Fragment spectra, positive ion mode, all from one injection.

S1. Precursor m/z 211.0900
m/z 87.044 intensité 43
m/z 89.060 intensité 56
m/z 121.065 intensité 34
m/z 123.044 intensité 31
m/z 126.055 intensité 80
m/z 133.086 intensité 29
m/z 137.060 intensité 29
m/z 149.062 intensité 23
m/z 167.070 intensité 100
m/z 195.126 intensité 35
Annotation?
Unassigned. Retention time: 0.5 min.

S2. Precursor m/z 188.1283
m/z 84.044 intensité 41 C4H6NO+
m/z 84.081 intensité 18 C5H10N+
m/z 86.096 intensité 90 C5H12N+
m/z 95.049 intensité 16 C6H7O+
m/z 130.050 intensité 100 C5H8NO3+
m/z 130.086 intensité 30 C6H12NO2+
m/z 142.050 intensité 21
m/z 142.123 intensité 60 C8H16NO+
m/z 144.102 intensité 32 C7H14NO2+
m/z 170.081 intensité 18
What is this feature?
Ion C9H18NO3+, likely [M+H]+ of C9H17NO3; structure open. Class: Carboxylic acids and derivatives. Retention time: 0.4 min.

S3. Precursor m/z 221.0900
m/z 87.045 intensité 40 C4H7O2+
m/z 95.060 intensité 92 C5H7N2+
m/z 116.070 intensité 58 C5H10NO2+
m/z 130.065 intensité 38 C9H8N+
m/z 141.055 intensité 97 C7H9O3+
m/z 157.076 intensité 38 C10H9N2+
m/z 158.060 intensité 53 C10H8NO+
m/z 175.087 intensité 98 C10H11N2O+
m/z 176.118 intensité 100
m/z 187.060 intensité 41
Identity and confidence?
Ion C11H13N2O3+, likely [M+H]+ of C11H12N2O3; structure open. This scan alone may not settle the call. Retention time: 0.4 min.
Chance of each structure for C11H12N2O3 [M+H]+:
  Oxindolylalanine, NC(CC1C(=O)Nc2ccccc21)C(=O)O (27%)
  O=C(O)C1CC2c3ccccc3NOC2N1 (3%)
  other (70%)

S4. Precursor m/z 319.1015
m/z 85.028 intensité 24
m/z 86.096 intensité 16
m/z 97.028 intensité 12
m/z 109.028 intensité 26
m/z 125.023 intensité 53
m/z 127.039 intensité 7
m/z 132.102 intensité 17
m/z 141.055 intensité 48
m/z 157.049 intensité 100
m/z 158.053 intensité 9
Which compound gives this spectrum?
Mass differences fit C6H10O5 to 157.049. Low-mass fragments fit 86.096 C5H12N+. Possible markers: 86.096 (leucine or isoleucine immonium). Retention time: 0.4 min.

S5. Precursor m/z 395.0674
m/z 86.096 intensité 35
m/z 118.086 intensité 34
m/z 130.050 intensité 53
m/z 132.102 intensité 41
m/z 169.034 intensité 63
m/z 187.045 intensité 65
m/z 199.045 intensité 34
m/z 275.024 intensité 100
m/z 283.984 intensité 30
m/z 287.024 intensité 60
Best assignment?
Low-mass fragments fit 118.086 C5H12NO2+, 86.096 C5H12N+. Possible markers: 86.096 (leucine or isoleucine immonium). Retention time: 0.3 min.

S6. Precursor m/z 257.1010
m/z 73.029 intensité 11 C3H5O2+
m/z 99.044 intensité 12 C5H7O2+
m/z 100.077 intensité 11
m/z 121.065 intensité 18 C8H9O+
m/z 125.060 intensité 22 C7H9O2+
m/z 153.055 intensité 90 C8H9O3+
m/z 167.070 intensité 45 C9H11O3+
m/z 169.049 intensité 100 C8H9O4+
m/z 170.057 intensité 27
m/z 257.104 intensité 44 precursor
What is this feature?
Ion C12H17O6+, likely [M+H]+ of C12H16O6; structure open. Retention time: 0.5 min.

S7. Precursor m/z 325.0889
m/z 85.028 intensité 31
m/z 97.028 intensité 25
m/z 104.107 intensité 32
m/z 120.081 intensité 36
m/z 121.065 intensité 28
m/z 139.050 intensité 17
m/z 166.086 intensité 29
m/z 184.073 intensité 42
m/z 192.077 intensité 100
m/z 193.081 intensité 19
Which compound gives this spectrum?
Tentative formulas, best first: C9H18N4O7P+ (score 0.11, explains 93%). Low-mass fragments fit 104.107 C5H14NO+. Possible markers: 104.107 (choline). Retention time: 0.4 min.

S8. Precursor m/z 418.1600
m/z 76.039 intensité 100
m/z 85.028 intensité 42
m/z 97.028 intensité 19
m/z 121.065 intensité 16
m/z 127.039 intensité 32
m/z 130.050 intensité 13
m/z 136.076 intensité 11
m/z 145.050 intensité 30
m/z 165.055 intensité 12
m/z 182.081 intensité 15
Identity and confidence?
Tentative formulas, best first: C20H24N3O7+ (score 0.15, explains 100%). Low-mass fragments fit 76.039 C2H6NO2+. Retention time: 0.3 min.

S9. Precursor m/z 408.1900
m/z 85.029 intensité 6 C4H5O2+
m/z 118.086 intensité 9
m/z 120.081 intensité 100
m/z 149.060 intensité 14 C9H9O2+
m/z 166.086 intensité 100 C9H12NO2+
m/z 167.070 intensité 71 C9H11O3+
m/z 168.075 intensité 6
m/z 181.086 intensité 36 C10H13O3+
m/z 211.096 intensité 79 C11H15O4+
m/z 212.103 intensité 10
What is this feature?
Ion formula C17H30NO10+; adduct and structure open. This scan alone may not settle the call. Retention time: 0.4 min.

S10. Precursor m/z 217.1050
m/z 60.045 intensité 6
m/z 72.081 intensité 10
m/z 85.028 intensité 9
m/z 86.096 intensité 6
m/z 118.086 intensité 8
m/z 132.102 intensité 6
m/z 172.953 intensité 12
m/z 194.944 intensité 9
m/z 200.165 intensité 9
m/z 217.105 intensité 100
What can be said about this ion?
Low-mass fragments fit 86.096 C5H12N+, 72.081 C4H10N+, 60.045 C2H6NO+. Possible markers: 86.096 (leucine or isoleucine immonium). Retention time: 0.5 min.

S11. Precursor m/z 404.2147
m/z 70.066 intensité 9 C4H8N+
m/z 72.081 intensité 100 C4H10N+
m/z 86.096 intensité 6 C5H12N+
m/z 115.087 intensité 9 C5H11N2O+
m/z 159.076 intensité 25 C6H11N2O3+
m/z 176.103 intensité 16 C6H14N3O3+
m/z 183.113 intensité 18 C9H15N2O2+
m/z 211.108 intensité 21 C10H15N2O3+
m/z 258.144 intensité 22 C11H20N3O4+
m/z 275.171 intensité 8 C11H23N4O4+
Annotation?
[M+H]+ of C16H29N5O7; a weak lead is CC(C)C(NC(=O)C(N)CCC(=O)O)C(=O)NC(CCCNC(N)=O)C(=O)O or something close to it. Retention time: 0.5 min.
Chance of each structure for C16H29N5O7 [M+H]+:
  CC(C)C(NC(=O)C(N)CCC(=O)O)C(=O)NC(CCCNC(N)=O)C(=O)O (52%)
  other (48%)

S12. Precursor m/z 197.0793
m/z 95.049 intensité 12 C6H7O+
m/z 100.076 intensité 100
m/z 109.065 intensité 21 C7H9O+
m/z 121.065 intensité 10 C8H9O+
m/z 126.055 intensité 15
m/z 137.060 intensité 32 C8H9O2+
m/z 151.039 intensité 53 C8H7O3+
m/z 153.055 intensité 10 C8H9O3+
m/z 174.988 intensité 13
m/z 197.079 intensité 55 precursor
Best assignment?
Best ion formula, uncertain: C10H13O4+. Retention time: 0.5 min.

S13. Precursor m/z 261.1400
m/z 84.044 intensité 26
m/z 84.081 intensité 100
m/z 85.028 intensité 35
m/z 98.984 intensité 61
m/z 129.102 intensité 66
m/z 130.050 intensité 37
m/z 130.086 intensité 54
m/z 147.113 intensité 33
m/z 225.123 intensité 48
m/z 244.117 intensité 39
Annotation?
Low-mass fragments fit 84.081 C5H10N+. Possible markers: 84.081 (lysine or pipecolate immonium). Retention time: 0.3 min.

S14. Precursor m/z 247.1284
m/z 72.081 intensité 100 C4H10N+
m/z 73.084 intensité 5
m/z 84.044 intensité 41 C4H6NO+
m/z 99.044 intensité 6 C5H7O2+
m/z 118.086 intensité 85 C5H12NO2+
m/z 130.050 intensité 20 C5H8NO3+
m/z 176.118 intensité 9
m/z 184.097 intensité 27 C9H14NO3+
m/z 230.102 intensité 17 C10H16NO5+
m/z 247.128 intensité 18 precursor
Identity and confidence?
Tentatively gamma-glutamylvaline, CC(C)C(NC(=O)CCC(N)C(=O)O)C(=O)O (C10H18N2O5, [M+H]+). Class: Carboxylic acids and derivatives. Retention time: 0.4 min.
Chance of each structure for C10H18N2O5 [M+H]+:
  gamma-glutamylvaline, CC(C)C(NC(=O)CCC(N)C(=O)O)C(=O)O (70%)
  2-amino-5-[[(1S)-1-carboxybutyl]amino]-5-oxopentanoic acid, CCCC(NC(=O)CCC(N)C(=O)O)C(=O)O (4%)
  other (26%)

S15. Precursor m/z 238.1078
m/z 87.044 intensité 22 C4H7O2+
m/z 94.065 intensité 37 C6H8N+
m/z 114.091 intensité 54 C6H12NO+
m/z 121.065 intensité 21 C8H9O+
m/z 136.076 intensité 100 C8H10NO+
m/z 146.060 intensité 64 C9H8NO+
m/z 150.055 intensité 23 C8H8NO2+
m/z 174.055 intensité 52 C10H8NO2+
m/z 192.065 intensité 54 C10H10NO3+
m/z 238.107 intensité 91 precursor
Annotation?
Ion C12H16NO4+, likely [M+H]+ of C12H15NO4; structure open. Retention time: 0.4 min.

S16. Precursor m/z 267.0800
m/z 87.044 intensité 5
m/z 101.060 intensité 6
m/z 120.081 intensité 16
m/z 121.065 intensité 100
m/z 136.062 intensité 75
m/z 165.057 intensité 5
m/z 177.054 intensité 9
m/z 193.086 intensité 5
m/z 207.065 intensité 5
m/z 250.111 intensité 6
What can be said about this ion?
Tentative formulas, best first: C12H15N2O3S+ (score 0.78, explains 85%). The first would be C12H14N2O3S as [M+H]+. Assuming C12H15N2O3S+: assigned ions: 193.086 C11H13O3+, 177.054 C10H9O3+, 121.065 C8H9O+, 120.081 C8H10N+, 101.060 C5H9O2+, 87.044 C4H7O2+. Retention time: 0.4 min.

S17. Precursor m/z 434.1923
m/z 72.081 intensité 22 C4H10N+
m/z 86.096 intensité 83 C5H12N+
m/z 118.088 intensité 11 C5H12NO2+
m/z 121.066 intensité 12 C8H9O+
m/z 127.087 intensité 15 C6H11N2O+
m/z 132.102 intensité 87 C6H14NO2+
m/z 169.097 intensité 34 C8H13N2O2+
m/z 201.073 intensité 22 C13H13S+
m/z 323.162 intensité 11
m/z 434.189 intensité 100 precursor
What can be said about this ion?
Best ion formula, uncertain: C17H32N5O4S2+. This scan alone may not settle the call. Retention time: 0.4 min.

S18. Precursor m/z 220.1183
m/z 90.055 intensité 100 C3H8NO2+
m/z 121.065 intensité 19 C8H9O+
m/z 143.070 intensité 24 C7H11O3+
m/z 149.060 intensité 19 C9H9O2+
m/z 167.070 intensité 22 C9H11O3+
m/z 175.087 intensité 22
m/z 184.097 intensité 23 C9H14NO3+
m/z 185.081 intensité 67 C9H13O4+
m/z 202.108 intensité 34 C9H16NO4+
m/z 220.121 intensité 32
Identity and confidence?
Likely pantothenic acid, CC(C)(CO)C(O)C(=O)NCCC(=O)O (C9H17NO5, [M+H]+). Retention time: 0.5 min.
Chance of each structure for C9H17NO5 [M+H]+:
  pantothenic acid, CC(C)(CO)C(O)C(=O)NCCC(=O)O (78%)
  CC(C)(CO)C(O)C(=O)OCCC(N)=O (4%)
  other (18%)

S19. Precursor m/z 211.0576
m/z 87.044 intensité 63 C4H7O2+
m/z 89.060 intensité 46 C4H9O2+
m/z 121.065 intensité 50
m/z 123.044 intensité 27 C7H7O2+
m/z 126.055 intensité 83
m/z 137.060 intensité 39 C8H9O2+
m/z 149.060 intensité 30
m/z 167.070 intensité 62
m/z 195.123 intensité 25
m/z 211.058 intensité 100 precursor
Annotation?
Ion formula C8H12NaO5+; adduct and structure open. Another ion of the same compound would help confirm this. Retention time: 0.5 min.

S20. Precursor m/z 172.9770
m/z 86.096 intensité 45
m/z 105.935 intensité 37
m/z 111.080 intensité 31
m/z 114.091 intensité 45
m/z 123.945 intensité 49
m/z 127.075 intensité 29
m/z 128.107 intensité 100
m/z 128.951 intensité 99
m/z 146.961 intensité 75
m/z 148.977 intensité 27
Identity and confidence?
Probably not a sample metabolite as such: iron adduct ion, FeC4H7NO3+. Retention time: 0.4 min.

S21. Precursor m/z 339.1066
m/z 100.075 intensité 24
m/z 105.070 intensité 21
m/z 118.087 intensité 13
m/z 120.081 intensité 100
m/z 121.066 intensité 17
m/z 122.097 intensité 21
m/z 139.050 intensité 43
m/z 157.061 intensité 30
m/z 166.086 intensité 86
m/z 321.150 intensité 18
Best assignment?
Low-mass fragments fit 122.097 C8H12N+, 118.087 C5H12NO2+. Retention time: 0.5 min.

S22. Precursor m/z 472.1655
m/z 84.044 intensité 9 C4H6NO+
m/z 85.028 intensité 16 C4H5O2+
m/z 86.096 intensité 72 C5H12N+
m/z 97.028 intensité 8 C5H5O2+
m/z 127.039 intensité 8 C6H7O3+
m/z 130.050 intensité 59 C5H8NO3+
m/z 132.102 intensité 100 C6H14NO2+
m/z 145.050 intensité 13 C6H9O4+
m/z 210.061 intensité 5 C6H12NO7+
m/z 344.046 intensité 5 C9H14NO13+
Identity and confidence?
Best ion formula, uncertain: C17H30NO14+. Retention time: 0.3 min.

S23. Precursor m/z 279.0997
m/z 56.050 intensité 22 C3H6N+
m/z 70.065 intensité 37 C4H8N+
m/z 84.044 intensité 40 C4H6NO+
m/z 104.053 intensité 69 C4H10NS+
m/z 120.081 intensité 35 C8H10N+
m/z 123.044 intensité 22 C7H7O2+
m/z 130.050 intensité 21 C5H8NO3+
m/z 133.032 intensité 66 C5H9O2S+
m/z 150.058 intensité 100 C5H12NO2S+
m/z 279.101 intensité 28 precursor
What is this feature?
[M+H]+ of C10H18N2O5S; probably gamma-Glutamylmethionine, CSCCC(NC(=O)CCC(N)C(=O)O)C(=O)O or a near isomer. Class: Carboxylic acids and derivatives. Retention time: 0.4 min.
Chance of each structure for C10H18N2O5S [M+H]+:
  gamma-Glutamylmethionine, CSCCC(NC(=O)CCC(N)C(=O)O)C(=O)O (43%)
  other (57%)

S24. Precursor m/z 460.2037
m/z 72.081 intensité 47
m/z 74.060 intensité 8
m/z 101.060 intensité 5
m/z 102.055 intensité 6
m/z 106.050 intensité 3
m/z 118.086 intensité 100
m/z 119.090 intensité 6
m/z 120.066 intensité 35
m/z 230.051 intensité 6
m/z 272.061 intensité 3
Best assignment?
Tentative formulas, best first: C17H34NO13+ (score 0.31, explains 87%). Low-mass fragments fit 120.066 C4H10NO3+, 118.086 C5H12NO2+, 102.055 C4H8NO2+, 74.060 C3H8NO+, 72.081 C4H10N+. Retention time: 0.3 min.

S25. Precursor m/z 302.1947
m/z 86.097 intensité 12 C5H12N+
m/z 100.076 intensité 19 C5H10NO+
m/z 102.091 intensité 33 C5H12NO+
m/z 110.071 intensité 18
m/z 145.050 intensité 20 C6H9O4+
m/z 151.039 intensité 30 C8H7O3+
m/z 156.077 intensité 17
m/z 162.076 intensité 21 C6H12NO4+
m/z 202.107 intensité 75 C9H16NO4+
m/z 302.195 intensité 100 precursor
Identity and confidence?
Best ion formula, uncertain: C15H28NO5+. Retention time: 0.5 min.
Chance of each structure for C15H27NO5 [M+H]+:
  CC1(C)CC(O)CC(C)(C)N1CCOC(=O)CCC(=O)O (22%)
  CC1(C)CC(O)CC(C)(C)N1CCOC(=O)CCOC=O (8%)
  other (70%)

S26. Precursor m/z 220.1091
m/z 82.065 intensité 24 C5H8N+
m/z 90.055 intensité 24 C3H8NO2+
m/z 94.065 intensité 25 C6H8N+
m/z 95.060 intensité 78 C5H7N2+
m/z 122.058 intensité 17
m/z 141.055 intensité 35
m/z 158.060 intensité 18 C10H8NO+
m/z 175.087 intensité 57 C10H11N2O+
m/z 176.118 intensité 100 C10H14N3+
m/z 185.081 intensité 18
What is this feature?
Ion C11H14N3O2+, likely [M+H]+ of C11H13N3O2; structure open. Retention time: 0.5 min.

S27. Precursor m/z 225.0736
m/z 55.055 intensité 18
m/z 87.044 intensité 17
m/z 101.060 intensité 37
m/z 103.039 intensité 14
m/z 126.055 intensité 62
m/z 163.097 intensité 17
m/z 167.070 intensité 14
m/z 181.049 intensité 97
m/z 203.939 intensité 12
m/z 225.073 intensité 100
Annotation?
Best ion formula, uncertain: C9H14NaO5+. Another ion of the same compound would help confirm this. Retention time: 0.6 min.

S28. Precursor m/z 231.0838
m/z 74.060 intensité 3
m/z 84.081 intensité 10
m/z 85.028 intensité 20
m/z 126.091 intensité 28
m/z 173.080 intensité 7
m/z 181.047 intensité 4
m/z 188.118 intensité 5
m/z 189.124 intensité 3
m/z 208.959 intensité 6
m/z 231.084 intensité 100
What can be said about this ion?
Low-mass fragments fit 84.081 C5H10N+, 74.060 C3H8NO+. Possible markers: 84.081 (lysine or pipecolate immonium). Retention time: 0.5 min.

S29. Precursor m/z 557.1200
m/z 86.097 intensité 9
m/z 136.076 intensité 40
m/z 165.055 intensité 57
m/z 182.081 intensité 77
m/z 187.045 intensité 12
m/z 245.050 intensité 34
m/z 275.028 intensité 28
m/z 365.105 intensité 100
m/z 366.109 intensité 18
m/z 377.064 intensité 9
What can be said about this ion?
Low-mass fragments fit 86.097 C5H12N+. Retention time: 0.3 min.

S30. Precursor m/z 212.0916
m/z 70.065 intensité 7 C4H8N+
m/z 87.044 intensité 66 C4H7O2+
m/z 88.047 intensité 4
m/z 112.039 intensité 4 C5H6NO2+
m/z 121.065 intensité 8 C8H9O+
m/z 126.055 intensité 100 C6H8NO2+
m/z 127.058 intensité 8
m/z 162.055 intensité 4
m/z 193.097 intensité 7
m/z 212.092 intensité 65 precursor
Identity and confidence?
Ion C10H14NO4+, likely [M+H]+ of C10H13NO4; structure open. Retention time: 0.4 min.
Chance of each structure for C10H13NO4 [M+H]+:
  4-(3-hydroxy-2-methyl-4-oxo-1-pyridinyl)butanoic acid, Cc1c(O)c(=O)ccn1CCCC(=O)O (12%)
  4-[5-hydroxy-2-(hydroxymethyl)pyridin-1-ium-1-yl]butanoate, O=C([O-])CCC[n+]1cc(O)ccc1CO (4%)
  other (84%)

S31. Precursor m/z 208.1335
m/z 87.044 intensité 67 C4H7O2+
m/z 94.065 intensité 22 C6H8N+
m/z 103.039 intensité 53
m/z 120.081 intensité 32 C8H10N+
m/z 121.065 intensité 100 C8H9O+
m/z 122.096 intensité 28 C8H12N+
m/z 146.060 intensité 22 C9H8NO+
m/z 150.091 intensité 63 C9H12NO+
m/z 191.082 intensité 36
m/z 208.133 intensité 51 precursor
Best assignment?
Best ion formula, uncertain: C12H18NO2+. Retention time: 0.5 min.

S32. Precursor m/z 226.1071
m/z 55.055 intensité 23 C4H7+
m/z 83.049 intensité 11 C5H7O+
m/z 101.060 intensité 45 C5H9O2+
m/z 116.071 intensité 12 C5H10NO2+
m/z 126.055 intensité 97 C6H8NO2+
m/z 127.059 intensité 8
m/z 167.070 intensité 20 C9H11O3+
m/z 177.055 intensité 7 C10H9O3+
m/z 181.050 intensité 18 C9H9O4+
m/z 226.107 intensité 100 precursor
Best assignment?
Ion C11H16NO4+, likely [M+H]+ of C11H15NO4; structure open. Retention time: 0.5 min.
Chance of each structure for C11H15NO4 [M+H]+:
  5-(3-hydroxy-2-methyl-4-oxo-1-pyridinyl)pentanoic acid, Cc1c(O)c(=O)ccn1CCCCC(=O)O (17%)
  other (83%)

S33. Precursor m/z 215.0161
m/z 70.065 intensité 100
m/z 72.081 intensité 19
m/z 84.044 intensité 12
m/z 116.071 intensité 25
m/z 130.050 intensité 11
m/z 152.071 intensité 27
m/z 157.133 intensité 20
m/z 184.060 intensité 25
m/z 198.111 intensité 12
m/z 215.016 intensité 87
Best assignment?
No confident match or formula. Retention time: 0.3 min.

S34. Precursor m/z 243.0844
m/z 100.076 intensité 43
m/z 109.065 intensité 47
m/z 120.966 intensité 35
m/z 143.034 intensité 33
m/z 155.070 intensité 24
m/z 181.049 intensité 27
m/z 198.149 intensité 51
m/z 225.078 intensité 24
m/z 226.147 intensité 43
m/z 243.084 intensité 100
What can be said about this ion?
Unknown. Retention time: 0.5 min.

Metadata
Organism or sample type: Homo sapiens
Mass spectrometer: Q Exactive
Preparation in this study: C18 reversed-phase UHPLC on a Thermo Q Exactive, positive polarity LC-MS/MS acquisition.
Material: feces
Method: C18 RP-UHPLC, positive mode, Q Exactive
Data set: ONR HumanStudy
